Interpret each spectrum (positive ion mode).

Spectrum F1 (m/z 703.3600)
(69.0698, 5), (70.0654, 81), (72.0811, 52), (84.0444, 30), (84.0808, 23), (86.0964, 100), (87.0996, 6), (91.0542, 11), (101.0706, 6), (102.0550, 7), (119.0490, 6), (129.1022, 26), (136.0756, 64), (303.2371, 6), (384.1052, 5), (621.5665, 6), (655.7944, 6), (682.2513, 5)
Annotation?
No formula scored well. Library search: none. Elutes at 4.3 min.

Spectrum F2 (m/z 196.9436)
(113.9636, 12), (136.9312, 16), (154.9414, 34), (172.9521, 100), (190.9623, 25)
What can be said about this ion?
Likely inorganic or metal-containing ion. Elutes at 0.4 min.

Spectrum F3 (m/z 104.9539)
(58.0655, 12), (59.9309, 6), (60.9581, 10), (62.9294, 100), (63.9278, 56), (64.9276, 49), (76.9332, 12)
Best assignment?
Likely inorganic or metal-containing ion. Elutes at 11.9 min.

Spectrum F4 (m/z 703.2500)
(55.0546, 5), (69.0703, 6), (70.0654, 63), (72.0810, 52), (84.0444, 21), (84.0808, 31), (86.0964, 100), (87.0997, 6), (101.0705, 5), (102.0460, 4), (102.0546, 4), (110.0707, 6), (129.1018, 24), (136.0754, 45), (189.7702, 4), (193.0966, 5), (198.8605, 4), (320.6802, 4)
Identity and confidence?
Candidate ion formulas, none certain: C25H43N4O19+ (88% of fragment height). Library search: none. Elutes at 4.3 min.

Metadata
Species: Mus musculus
MS platform: Q Exactive
Preparation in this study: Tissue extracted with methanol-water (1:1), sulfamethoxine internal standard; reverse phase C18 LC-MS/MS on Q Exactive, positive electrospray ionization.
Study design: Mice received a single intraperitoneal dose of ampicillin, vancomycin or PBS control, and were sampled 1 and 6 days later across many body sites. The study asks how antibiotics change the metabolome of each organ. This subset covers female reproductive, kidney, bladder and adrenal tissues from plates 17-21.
Material: bladder
Method: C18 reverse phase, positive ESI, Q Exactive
Sex: female
Extract: methanol-water (1:1)
Dataset: ABX 3D Mouse Plates 17-21
Keywords: Antibiotics, mouse models
